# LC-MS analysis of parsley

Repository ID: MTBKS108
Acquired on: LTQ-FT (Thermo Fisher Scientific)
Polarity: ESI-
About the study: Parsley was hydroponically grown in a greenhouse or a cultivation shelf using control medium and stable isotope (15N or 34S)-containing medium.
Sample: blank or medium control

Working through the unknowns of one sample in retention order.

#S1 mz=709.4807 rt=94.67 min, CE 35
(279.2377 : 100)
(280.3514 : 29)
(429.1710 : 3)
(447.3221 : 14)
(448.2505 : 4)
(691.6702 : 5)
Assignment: Tentative composition C40H70O8P-. Some main peaks are unassigned, so the spectrum may be mixed.

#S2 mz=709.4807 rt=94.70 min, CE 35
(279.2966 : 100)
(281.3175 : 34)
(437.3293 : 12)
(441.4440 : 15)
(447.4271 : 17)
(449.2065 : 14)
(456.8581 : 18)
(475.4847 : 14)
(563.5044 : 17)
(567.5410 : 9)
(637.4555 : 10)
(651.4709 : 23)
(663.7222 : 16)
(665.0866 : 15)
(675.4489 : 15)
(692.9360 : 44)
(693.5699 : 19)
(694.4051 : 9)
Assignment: Tentative composition C40H70O8P-. A better scan would help confirm this. Some main peaks are unassigned, so the spectrum may be mixed.

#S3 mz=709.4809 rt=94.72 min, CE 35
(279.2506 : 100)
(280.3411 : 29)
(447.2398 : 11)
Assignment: Tentative composition C40H70O8P-. A better scan would help confirm this. Some main peaks are unassigned, so the spectrum may be mixed.

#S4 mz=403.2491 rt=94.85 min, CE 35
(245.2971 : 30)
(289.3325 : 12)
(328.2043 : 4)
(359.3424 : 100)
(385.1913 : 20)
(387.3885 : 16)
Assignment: Tentative composition C24H35O5-. Some main peaks are unassigned, so the spectrum may be mixed.

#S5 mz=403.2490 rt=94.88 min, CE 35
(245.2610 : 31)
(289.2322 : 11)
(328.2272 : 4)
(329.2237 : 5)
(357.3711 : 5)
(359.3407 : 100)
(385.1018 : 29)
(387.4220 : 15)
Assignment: Tentative composition C24H35O5-. A better scan would help confirm this. Some main peaks are unassigned, so the spectrum may be mixed.

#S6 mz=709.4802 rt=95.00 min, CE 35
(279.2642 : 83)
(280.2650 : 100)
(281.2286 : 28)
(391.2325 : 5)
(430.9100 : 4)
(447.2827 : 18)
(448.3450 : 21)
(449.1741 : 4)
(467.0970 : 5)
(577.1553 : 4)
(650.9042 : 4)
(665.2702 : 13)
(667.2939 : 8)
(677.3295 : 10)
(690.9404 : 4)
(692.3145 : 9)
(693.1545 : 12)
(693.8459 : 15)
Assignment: Tentative composition C40H70O8P-. A better scan would help confirm this. Some main peaks are unassigned, so the spectrum may be mixed.

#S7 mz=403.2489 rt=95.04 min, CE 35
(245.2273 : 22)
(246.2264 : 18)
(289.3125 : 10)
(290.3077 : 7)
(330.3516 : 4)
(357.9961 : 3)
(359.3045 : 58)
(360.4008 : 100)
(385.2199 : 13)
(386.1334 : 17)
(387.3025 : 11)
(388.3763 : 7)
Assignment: Tentative composition C24H35O5-. A better scan would help confirm this. Some main peaks are unassigned, so the spectrum may be mixed.

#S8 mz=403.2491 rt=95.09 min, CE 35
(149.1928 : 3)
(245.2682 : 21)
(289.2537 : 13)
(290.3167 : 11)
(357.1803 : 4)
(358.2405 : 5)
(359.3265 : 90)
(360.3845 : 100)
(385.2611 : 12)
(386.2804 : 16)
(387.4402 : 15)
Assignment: Tentative composition C24H35O5-. A better scan would help confirm this. Some main peaks are unassigned, so the spectrum may be mixed.

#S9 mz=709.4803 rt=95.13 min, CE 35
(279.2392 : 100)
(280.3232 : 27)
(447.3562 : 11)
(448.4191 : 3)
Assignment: Tentative composition C40H70O8P-. A better scan would help confirm this. Some main peaks are unassigned, so the spectrum may be mixed.

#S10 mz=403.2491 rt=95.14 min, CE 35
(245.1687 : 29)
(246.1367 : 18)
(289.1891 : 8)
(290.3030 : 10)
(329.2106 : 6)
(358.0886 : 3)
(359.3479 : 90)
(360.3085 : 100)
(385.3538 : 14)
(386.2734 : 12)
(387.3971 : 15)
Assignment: Tentative composition C24H35O5-. A better scan would help confirm this. Some main peaks are unassigned, so the spectrum may be mixed.

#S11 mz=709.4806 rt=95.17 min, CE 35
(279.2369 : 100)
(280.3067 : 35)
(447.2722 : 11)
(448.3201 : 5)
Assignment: Tentative composition C40H70O8P-. A better scan would help confirm this. Some main peaks are unassigned, so the spectrum may be mixed.

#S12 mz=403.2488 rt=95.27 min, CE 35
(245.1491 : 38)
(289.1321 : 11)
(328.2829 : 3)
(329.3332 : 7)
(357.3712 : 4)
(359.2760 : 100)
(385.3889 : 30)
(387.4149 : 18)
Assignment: Tentative composition C24H35O5-. A better scan would help confirm this. Some main peaks are unassigned, so the spectrum may be mixed.

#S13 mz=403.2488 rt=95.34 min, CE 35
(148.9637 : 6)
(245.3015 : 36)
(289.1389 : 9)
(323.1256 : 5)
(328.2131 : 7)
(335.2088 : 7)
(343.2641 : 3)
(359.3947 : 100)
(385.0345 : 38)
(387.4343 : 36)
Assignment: Tentative composition C24H35O5-. A better scan would help confirm this. Some main peaks are unassigned, so the spectrum may be mixed.

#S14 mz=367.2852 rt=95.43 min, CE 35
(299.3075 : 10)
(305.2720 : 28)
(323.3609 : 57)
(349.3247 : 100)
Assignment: Tentative composition C22H39O4-. Some main peaks are unassigned, so the spectrum may be mixed.

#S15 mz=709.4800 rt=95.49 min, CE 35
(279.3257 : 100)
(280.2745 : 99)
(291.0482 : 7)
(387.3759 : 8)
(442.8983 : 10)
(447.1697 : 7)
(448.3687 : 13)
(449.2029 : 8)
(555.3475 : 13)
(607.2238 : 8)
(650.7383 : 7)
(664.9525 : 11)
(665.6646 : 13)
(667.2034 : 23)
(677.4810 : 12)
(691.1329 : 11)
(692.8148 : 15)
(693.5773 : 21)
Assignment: Tentative composition C40H70O8P-. A better scan would help confirm this. Some main peaks are unassigned, so the spectrum may be mixed.

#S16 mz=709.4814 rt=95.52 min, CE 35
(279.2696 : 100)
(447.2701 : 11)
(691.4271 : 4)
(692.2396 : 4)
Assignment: Tentatively the lipid PA 37:4 (C40H71O8P, [M-H]-). A better scan would help confirm this.
Annotated peaks: 279.2696: C19H35O-

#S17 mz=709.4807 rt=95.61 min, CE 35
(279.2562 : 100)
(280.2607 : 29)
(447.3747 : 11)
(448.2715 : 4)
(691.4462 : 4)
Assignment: Tentative composition C40H70O8P-. A better scan would help confirm this. Some main peaks are unassigned, so the spectrum may be mixed.

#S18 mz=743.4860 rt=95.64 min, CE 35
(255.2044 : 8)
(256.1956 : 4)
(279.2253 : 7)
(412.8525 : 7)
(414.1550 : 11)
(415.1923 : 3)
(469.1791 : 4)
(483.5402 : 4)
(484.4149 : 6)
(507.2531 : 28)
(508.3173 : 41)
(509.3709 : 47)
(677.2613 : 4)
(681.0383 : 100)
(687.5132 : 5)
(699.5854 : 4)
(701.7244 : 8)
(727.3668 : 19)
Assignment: Tentative composition C40H72O10P-. Some main peaks are unassigned, so the spectrum may be mixed.

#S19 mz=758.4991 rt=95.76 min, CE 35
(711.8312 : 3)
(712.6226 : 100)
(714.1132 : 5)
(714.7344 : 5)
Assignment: Tentative composition C40H73NO10P-. A better scan would help confirm this. Some main peaks are unassigned, so the spectrum may be mixed.

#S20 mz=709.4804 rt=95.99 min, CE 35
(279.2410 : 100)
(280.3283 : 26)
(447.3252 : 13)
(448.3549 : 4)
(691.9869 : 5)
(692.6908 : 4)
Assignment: The ion is C40H70O8P-. A better scan would help confirm this. Some main peaks are unassigned, so the spectrum may be mixed.

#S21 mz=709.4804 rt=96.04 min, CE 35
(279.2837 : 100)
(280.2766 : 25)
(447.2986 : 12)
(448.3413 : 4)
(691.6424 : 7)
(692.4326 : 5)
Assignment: Tentative composition C40H70O8P-. A better scan would help confirm this. Some main peaks are unassigned, so the spectrum may be mixed.

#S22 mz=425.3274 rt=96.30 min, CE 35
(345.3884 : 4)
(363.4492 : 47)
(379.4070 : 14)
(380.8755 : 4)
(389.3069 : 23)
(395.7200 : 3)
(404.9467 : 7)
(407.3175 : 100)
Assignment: Mass differences fit H2O to 407.3175, 2 H2O to 389.3069. No confident formula. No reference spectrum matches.

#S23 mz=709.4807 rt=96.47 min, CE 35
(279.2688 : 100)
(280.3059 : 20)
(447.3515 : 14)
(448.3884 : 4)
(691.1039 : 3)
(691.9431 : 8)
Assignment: Ranked ion formulas (unconfirmed): C42H65N2O7- (55% of fragment height). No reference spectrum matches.

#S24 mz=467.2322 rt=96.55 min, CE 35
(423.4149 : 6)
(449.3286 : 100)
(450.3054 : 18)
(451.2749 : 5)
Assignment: Tentative composition C21H39O9S-. Some main peaks are unassigned, so the spectrum may be mixed.

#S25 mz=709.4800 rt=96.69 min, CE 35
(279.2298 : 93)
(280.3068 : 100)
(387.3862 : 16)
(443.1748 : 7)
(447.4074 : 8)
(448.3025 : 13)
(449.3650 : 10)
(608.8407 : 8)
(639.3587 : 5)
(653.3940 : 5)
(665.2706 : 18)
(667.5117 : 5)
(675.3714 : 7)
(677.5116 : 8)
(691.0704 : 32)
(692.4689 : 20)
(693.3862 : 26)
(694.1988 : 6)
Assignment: Tentative composition C40H70O8P-. Some main peaks are unassigned, so the spectrum may be mixed.
